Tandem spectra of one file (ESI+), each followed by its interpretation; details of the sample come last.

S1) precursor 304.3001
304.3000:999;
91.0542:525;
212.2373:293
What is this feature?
[M]+ of C21H38N: Benzododecinium, CCCCCCCCCCCC[N+](C)(C)Cc1ccccc1, or an isomer much like it. Class: Benzene and substituted derivatives. Eluted at 9.8 min.
Candidates for C21H38N [M]+, with the chance of each: Benzododecinium, CCCCCCCCCCCC[N+](C)(C)Cc1ccccc1 (97%); something else (3%)
Annotated peaks: 304.3000 = C21H38N+ (precursor); 212.2373 = C14H30N+ loss of C7H8; 91.0542 = C7H7+

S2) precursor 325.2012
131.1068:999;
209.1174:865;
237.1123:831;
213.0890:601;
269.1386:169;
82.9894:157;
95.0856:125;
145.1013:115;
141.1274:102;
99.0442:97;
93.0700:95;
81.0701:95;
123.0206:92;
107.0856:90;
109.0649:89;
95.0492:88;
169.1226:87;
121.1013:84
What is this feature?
Ion C18H29O5+, likely [M+H]+ of C18H28O5; structure open. Eluted at 10.2 min.
Annotated peaks: 269.1386 = C14H21O5+ loss of C4H8; 237.1123 = C13H17O4+ loss of C5H12O; 209.1174 = C12H17O3+; 169.1226 = C10H17O2+; 145.1013 = C11H13+; 141.1274 = C9H17O+; 131.1068 = C7H15O2+; 109.0649 = C7H9O+; 107.0856 = C8H11+; 99.0442 = C5H7O2+; 95.0856 = C7H11+; 95.0492 = C6H7O+; 93.0700 = C7H9+; 81.0701 = C6H9+

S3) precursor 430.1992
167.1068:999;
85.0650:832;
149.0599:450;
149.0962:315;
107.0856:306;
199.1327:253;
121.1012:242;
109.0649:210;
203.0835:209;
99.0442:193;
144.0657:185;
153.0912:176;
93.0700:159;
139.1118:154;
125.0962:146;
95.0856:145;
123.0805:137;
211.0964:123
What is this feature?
By mass alone: 144.0657 C6H10NO3+, 139.1118 C9H15O+, 109.0649 C7H9O+, 107.0856 C8H11+, 99.0442 C5H7O2+, 95.0856 C7H11+, 93.0700 C7H9+, 85.0650 C5H9O+. Ranked ion formulas (unconfirmed): C20H33NO7P+ (score 0.39, explains 100%). Eluted at 10.1 min.

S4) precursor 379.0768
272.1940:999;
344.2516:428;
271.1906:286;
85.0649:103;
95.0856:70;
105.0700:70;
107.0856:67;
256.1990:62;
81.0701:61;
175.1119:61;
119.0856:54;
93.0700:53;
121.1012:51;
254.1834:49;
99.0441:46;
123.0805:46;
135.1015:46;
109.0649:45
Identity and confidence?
By mass alone: 119.0856 C9H11+, 107.0856 C8H11+, 105.0700 C8H9+, 95.0856 C7H11+, 93.0700 C7H9+, 85.0649 C5H9O+, 81.0701 C6H9+. Eluted at 10.0 min.

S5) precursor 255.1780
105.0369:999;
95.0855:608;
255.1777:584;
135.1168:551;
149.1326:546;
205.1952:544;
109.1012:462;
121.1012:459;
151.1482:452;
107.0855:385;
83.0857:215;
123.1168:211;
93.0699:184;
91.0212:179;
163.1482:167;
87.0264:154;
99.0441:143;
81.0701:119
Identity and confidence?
Best ion formula, uncertain: C15H27OS+. Eluted at 9.9 min.
Annotated peaks: 255.1777 = C15H27OS+ (precursor); 205.1952 = C15H25+ loss of H2OS; 163.1482 = C12H19+ loss of C3H8OS; 151.1482 = C11H19+; 149.1326 = C11H17+; 135.1168 = C10H15+; 123.1168 = C9H15+; 109.1012 = C8H13+; 107.0855 = C8H11+; 105.0369 = C4H9OS+; 95.0855 = C7H11+; 93.0699 = C7H9+; 91.0212 = C3H7OS+; 87.0264 = C4H7S+; 83.0857 = C6H11+; 81.0701 = C6H9+

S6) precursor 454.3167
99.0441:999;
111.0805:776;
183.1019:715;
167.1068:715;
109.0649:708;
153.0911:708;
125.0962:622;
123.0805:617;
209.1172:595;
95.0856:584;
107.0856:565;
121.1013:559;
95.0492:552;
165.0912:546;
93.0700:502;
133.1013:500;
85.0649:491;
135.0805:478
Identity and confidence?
Best ion formula, uncertain: C25H44NO6+. Eluted at 9.9 min.
Annotated peaks: 209.1172 = C12H17O3+; 183.1019 = C10H15O3+; 111.0805 = C7H11O+; 109.0649 = C7H9O+; 107.0856 = C8H11+; 99.0441 = C5H7O2+; 95.0856 = C7H11+; 95.0492 = C6H7O+; 93.0700 = C7H9+; 85.0649 = C5H9O+

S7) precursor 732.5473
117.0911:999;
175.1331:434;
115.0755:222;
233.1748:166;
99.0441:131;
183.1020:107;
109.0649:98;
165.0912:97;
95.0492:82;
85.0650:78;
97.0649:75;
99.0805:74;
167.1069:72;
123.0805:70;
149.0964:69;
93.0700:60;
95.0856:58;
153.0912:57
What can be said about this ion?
Ion C36H78NO13+, likely [M+NH4]+ of C36H74O13; structure open. A better scan would help confirm this. Eluted at 10.0 min.
Annotated peaks: 233.1748 = C12H25O4+; 183.1020 = C10H15O3+; 175.1331 = C9H19O3+; 117.0911 = C6H13O2+; 115.0755 = C6H11O2+; 109.0649 = C7H9O+; 99.0805 = C6H11O+; 99.0441 = C5H7O2+; 97.0649 = C6H9O+; 95.0856 = C7H11+; 95.0492 = C6H7O+; 93.0700 = C7H9+; 85.0650 = C5H9O+

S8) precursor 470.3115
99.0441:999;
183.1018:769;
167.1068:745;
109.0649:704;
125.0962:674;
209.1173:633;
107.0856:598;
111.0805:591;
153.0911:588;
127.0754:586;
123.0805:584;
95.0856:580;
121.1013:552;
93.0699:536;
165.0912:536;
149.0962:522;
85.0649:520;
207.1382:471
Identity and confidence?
Ion C25H44NO7+, likely [M+NH4]+ of C25H40O7; structure open. Eluted at 10.0 min.
Annotated peaks: 209.1173 = C12H17O3+; 207.1382 = C13H19O2+; 183.1018 = C10H15O3+; 111.0805 = C7H11O+; 109.0649 = C7H9O+; 107.0856 = C8H11+; 99.0441 = C5H7O2+; 95.0856 = C7H11+; 93.0699 = C7H9+; 85.0649 = C5H9O+

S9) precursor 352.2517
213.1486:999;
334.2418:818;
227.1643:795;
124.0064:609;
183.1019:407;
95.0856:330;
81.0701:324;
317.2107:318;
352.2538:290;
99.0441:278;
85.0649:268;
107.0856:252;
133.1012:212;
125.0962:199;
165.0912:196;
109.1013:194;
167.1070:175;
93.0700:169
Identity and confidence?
Ion C17H38NO4S+, likely [M+H]+ of C17H37NO4S; structure open. Eluted at 9.9 min.
Annotated peaks: 352.2538 = C17H38NO4S+ (precursor); 334.2418 = C17H36NO3S+ loss of H2O; 183.1019 = C10H15O3+; 124.0064 = C2H6NO3S+; 109.1013 = C8H13+; 107.0856 = C8H11+; 99.0441 = C5H7O2+; 95.0856 = C7H11+; 93.0700 = C7H9+; 85.0649 = C5H9O+; 81.0701 = C6H9+

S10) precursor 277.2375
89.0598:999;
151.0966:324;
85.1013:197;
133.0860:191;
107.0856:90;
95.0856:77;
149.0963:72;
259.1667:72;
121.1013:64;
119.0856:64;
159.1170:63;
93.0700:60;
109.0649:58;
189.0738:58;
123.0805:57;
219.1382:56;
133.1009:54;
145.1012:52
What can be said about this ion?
Tentatively 2-[2-(2-nonoxyethoxy)ethoxy]ethanol, CCCCCCCCCOCCOCCOCCO (C15H32O4, [M+H]+). Eluted at 10.1 min.
Candidates for C15H32O4 [M+H]+, with the chance of each: 2-[2-(2-nonoxyethoxy)ethoxy]ethanol, CCCCCCCCCOCCOCCOCCO (62%); something else (38%)
Annotated peaks: 151.0966 = C6H15O4+; 119.0856 = C9H11+; 109.0649 = C7H9O+; 107.0856 = C8H11+; 95.0856 = C7H11+; 93.0700 = C7H9+; 85.1013 = C6H13+

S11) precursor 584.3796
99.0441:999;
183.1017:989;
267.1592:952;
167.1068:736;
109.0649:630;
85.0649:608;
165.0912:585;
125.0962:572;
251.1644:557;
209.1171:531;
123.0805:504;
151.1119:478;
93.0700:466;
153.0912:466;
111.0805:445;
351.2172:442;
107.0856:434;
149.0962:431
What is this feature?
Best ion formula, uncertain: C31H54NO9+. Eluted at 9.9 min.
Annotated peaks: 351.2172 = C20H31O5+; 267.1592 = C15H23O4+; 251.1644 = C15H23O3+; 209.1171 = C12H17O3+; 183.1017 = C10H15O3+; 151.1119 = C10H15O+; 111.0805 = C7H11O+; 109.0649 = C7H9O+; 107.0856 = C8H11+; 99.0441 = C5H7O2+; 93.0700 = C7H9+; 85.0649 = C5H9O+

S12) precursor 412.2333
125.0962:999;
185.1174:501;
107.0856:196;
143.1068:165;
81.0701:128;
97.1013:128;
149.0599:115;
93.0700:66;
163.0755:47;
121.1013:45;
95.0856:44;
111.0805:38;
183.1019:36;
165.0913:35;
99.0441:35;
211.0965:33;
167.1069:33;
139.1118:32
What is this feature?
Ion C21H34NO7+, likely [M+NH4]+ of C21H30O7; structure open. Eluted at 10.1 min.
Annotated peaks: 185.1174 = C10H17O3+; 163.0755 = C10H11O2+; 149.0599 = C9H9O2+; 143.1068 = C8H15O2+; 107.0856 = C8H11+; 97.1013 = C7H13+; 95.0856 = C7H11+; 93.0700 = C7H9+; 81.0701 = C6H9+

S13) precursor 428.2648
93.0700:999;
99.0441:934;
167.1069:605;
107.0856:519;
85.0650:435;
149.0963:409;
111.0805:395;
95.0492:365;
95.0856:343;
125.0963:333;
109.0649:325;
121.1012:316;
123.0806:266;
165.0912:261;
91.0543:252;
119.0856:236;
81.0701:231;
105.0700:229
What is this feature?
Ion C22H38NO7+, likely [M+NH4]+ of C22H34O7; structure open. Eluted at 10.1 min.
Annotated peaks: 119.0856 = C9H11+; 111.0805 = C7H11O+; 109.0649 = C7H9O+; 107.0856 = C8H11+; 105.0700 = C8H9+; 99.0441 = C5H7O2+; 95.0856 = C7H11+; 95.0492 = C6H7O+; 93.0700 = C7H9+; 91.0543 = C7H7+; 85.0650 = C5H9O+; 81.0701 = C6H9+

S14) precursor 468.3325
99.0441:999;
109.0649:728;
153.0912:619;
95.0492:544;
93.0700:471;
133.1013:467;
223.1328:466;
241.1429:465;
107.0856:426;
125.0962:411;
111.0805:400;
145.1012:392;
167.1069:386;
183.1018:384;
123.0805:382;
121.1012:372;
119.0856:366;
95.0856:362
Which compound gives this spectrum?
Best ion formula, uncertain: C26H46NO6+. Eluted at 10.1 min.
Annotated peaks: 241.1429 = C13H21O4+; 223.1328 = C13H19O3+; 183.1018 = C10H15O3+; 145.1012 = C11H13+; 119.0856 = C9H11+; 111.0805 = C7H11O+; 109.0649 = C7H9O+; 107.0856 = C8H11+; 99.0441 = C5H7O2+; 95.0856 = C7H11+; 95.0492 = C6H7O+; 93.0700 = C7H9+

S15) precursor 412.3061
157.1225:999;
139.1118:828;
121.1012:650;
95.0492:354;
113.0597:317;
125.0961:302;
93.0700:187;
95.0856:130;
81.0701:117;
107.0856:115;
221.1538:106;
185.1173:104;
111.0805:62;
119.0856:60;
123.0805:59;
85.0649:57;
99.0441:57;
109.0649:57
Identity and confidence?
Ion C23H42NO5+, likely [M+NH4]+ of C23H38O5; structure open. Eluted at 10.1 min.
Annotated peaks: 221.1538 = C14H21O2+; 185.1173 = C10H17O3+; 157.1225 = C9H17O2+; 139.1118 = C9H15O+; 119.0856 = C9H11+; 113.0597 = C6H9O2+; 111.0805 = C7H11O+; 109.0649 = C7H9O+; 107.0856 = C8H11+; 99.0441 = C5H7O2+; 95.0856 = C7H11+; 95.0492 = C6H7O+; 93.0700 = C7H9+; 85.0649 = C5H9O+; 81.0701 = C6H9+

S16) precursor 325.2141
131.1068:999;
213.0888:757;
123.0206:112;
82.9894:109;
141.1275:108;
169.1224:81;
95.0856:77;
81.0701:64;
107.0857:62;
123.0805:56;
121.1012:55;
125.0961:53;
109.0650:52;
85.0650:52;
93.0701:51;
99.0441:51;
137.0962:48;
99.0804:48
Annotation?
Best ion formula, uncertain: C15H34O5P+. Eluted at 10.1 min.
Annotated peaks: 213.0888 = C7H18O5P+; 169.1224 = C10H17O2+; 141.1275 = C9H17O+; 131.1068 = C7H15O2+; 123.0206 = C3H8O3P+; 109.0650 = C7H9O+; 107.0857 = C8H11+; 99.0804 = C6H11O+; 99.0441 = C5H7O2+; 95.0856 = C7H11+; 93.0701 = C7H9+; 85.0650 = C5H9O+; 82.9894 = H4O3P+; 81.0701 = C6H9+

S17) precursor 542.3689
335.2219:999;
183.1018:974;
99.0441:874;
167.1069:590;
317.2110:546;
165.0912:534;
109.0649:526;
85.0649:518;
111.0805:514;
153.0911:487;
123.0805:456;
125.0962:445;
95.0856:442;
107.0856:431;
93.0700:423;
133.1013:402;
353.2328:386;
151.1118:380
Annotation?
Ion C29H52NO8+, likely [M+NH4]+ of C29H48O8; structure open. Eluted at 10.0 min.
Annotated peaks: 353.2328 = C20H33O5+; 335.2219 = C20H31O4+; 183.1018 = C10H15O3+; 151.1118 = C10H15O+; 111.0805 = C7H11O+; 109.0649 = C7H9O+; 107.0856 = C8H11+; 99.0441 = C5H7O2+; 95.0856 = C7H11+; 93.0700 = C7H9+; 85.0649 = C5H9O+

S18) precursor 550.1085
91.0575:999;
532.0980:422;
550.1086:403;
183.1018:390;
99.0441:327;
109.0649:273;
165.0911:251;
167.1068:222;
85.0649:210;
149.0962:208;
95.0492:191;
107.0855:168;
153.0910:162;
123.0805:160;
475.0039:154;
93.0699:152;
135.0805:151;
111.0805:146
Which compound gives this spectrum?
Mass differences fit H2O to 532.0980. By mass alone: 111.0805 C7H11O+, 109.0649 C7H9O+, 107.0855 C8H11+, 99.0441 C5H7O2+, 95.0492 C6H7O+, 93.0699 C7H9+, 85.0649 C5H9O+. Ranked ion formulas (unconfirmed): C17H28NO17S+ (score 0.42, explains 96%). Eluted at 9.9 min.

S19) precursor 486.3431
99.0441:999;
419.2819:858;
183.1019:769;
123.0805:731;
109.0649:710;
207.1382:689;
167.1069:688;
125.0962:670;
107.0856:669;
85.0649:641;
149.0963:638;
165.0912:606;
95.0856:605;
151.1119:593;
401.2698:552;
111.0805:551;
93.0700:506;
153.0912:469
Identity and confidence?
Ion C26H48NO7+, likely [M+NH4]+ of C26H44O7; structure open. Eluted at 10.0 min.
Annotated peaks: 401.2698 = C25H37O4+ loss of CH11NO3; 207.1382 = C13H19O2+; 183.1019 = C10H15O3+; 151.1119 = C10H15O+; 111.0805 = C7H11O+; 109.0649 = C7H9O+; 107.0856 = C8H11+; 99.0441 = C5H7O2+; 95.0856 = C7H11+; 93.0700 = C7H9+; 85.0649 = C5H9O+

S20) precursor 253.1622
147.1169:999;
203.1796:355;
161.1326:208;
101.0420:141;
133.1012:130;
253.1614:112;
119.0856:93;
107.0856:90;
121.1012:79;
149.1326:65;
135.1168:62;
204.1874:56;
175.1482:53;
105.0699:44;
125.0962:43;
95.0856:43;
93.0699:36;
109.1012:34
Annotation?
Best ion formula, uncertain: C15H25OS+. Eluted at 10.0 min.
Annotated peaks: 253.1614 = C15H25OS+ (precursor); 203.1796 = C15H23+ loss of H2OS; 175.1482 = C13H19+ loss of C2H6OS; 161.1326 = C12H17+ loss of C3H8OS; 149.1326 = C11H17+; 147.1169 = C11H15+; 135.1168 = C10H15+; 119.0856 = C9H11+; 107.0856 = C8H11+; 105.0699 = C8H9+; 101.0420 = C5H9S+; 95.0856 = C7H11+

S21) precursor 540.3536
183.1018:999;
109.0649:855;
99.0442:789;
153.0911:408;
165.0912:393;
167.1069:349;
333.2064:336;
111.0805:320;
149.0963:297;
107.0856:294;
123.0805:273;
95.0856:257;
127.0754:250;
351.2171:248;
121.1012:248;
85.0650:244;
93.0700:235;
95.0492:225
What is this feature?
Ion C29H50NO8+, likely [M+NH4]+ of C29H46O8; structure open. Eluted at 9.9 min.
Annotated peaks: 351.2171 = C20H31O5+; 333.2064 = C20H29O4+; 183.1018 = C10H15O3+; 111.0805 = C7H11O+; 109.0649 = C7H9O+; 107.0856 = C8H11+; 99.0442 = C5H7O2+; 95.0856 = C7H11+; 95.0492 = C6H7O+; 93.0700 = C7H9+; 85.0650 = C5H9O+

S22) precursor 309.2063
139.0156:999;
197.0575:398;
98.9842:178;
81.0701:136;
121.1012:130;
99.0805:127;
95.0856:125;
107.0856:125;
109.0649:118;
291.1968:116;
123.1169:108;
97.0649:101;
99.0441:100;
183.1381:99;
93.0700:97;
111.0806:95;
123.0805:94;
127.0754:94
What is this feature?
Best ion formula, uncertain: C18H29O4+. Much of the strong signal is not assigned to this ion. Eluted at 9.9 min.

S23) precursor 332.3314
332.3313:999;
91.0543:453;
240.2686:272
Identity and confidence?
[M]+ of C23H42N: Benzyl-dimethyl-tetradecylammonium, CCCCCCCCCCCCCC[N+](C)(C)Cc1ccccc1, or an isomer much like it. Class: Benzene and substituted derivatives. Eluted at 10.1 min.
Candidates for C23H42N [M]+, with the chance of each: Benzyl-dimethyl-tetradecylammonium, CCCCCCCCCCCCCC[N+](C)(C)Cc1ccccc1 (97%); something else (3%)
Annotated peaks: 332.3313 = C23H42N+ (precursor); 240.2686 = C16H34N+ loss of C7H8; 91.0543 = C7H7+

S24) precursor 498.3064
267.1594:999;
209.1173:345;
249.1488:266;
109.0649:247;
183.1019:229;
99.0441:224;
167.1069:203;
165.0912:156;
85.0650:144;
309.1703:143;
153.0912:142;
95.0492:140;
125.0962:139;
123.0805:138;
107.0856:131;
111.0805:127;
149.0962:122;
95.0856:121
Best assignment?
Ion C26H44NO8+, likely [M+NH4]+ of C26H40O8; structure open. Eluted at 9.9 min.
Annotated peaks: 309.1703 = C17H25O5+; 267.1594 = C15H23O4+; 249.1488 = C15H21O3+; 209.1173 = C12H17O3+; 183.1019 = C10H15O3+; 111.0805 = C7H11O+; 109.0649 = C7H9O+; 107.0856 = C8H11+; 99.0441 = C5H7O2+; 95.0856 = C7H11+; 95.0492 = C6H7O+; 85.0650 = C5H9O+

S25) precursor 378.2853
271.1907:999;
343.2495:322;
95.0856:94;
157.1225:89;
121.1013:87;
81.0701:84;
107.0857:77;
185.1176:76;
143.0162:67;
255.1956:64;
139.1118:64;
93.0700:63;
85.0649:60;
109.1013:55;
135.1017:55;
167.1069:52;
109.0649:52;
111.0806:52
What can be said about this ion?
Ion C19H40NO6+, likely [M+NH4]+ of C19H36O6; structure open. Much of the strong signal is not assigned to this ion. Eluted at 10.1 min.

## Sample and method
Source given for the study: environmental samples
Instrument: Q Exactive
Study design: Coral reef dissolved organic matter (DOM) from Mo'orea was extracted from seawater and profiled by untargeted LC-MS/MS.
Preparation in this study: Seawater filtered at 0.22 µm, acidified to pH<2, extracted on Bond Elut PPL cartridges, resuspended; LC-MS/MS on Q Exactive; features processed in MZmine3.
Method: Q Exactive LC-MS/MS, PPL extract
Setting: coral reef, Mo'orea
Material: seawater DOM (PPL extract)
Data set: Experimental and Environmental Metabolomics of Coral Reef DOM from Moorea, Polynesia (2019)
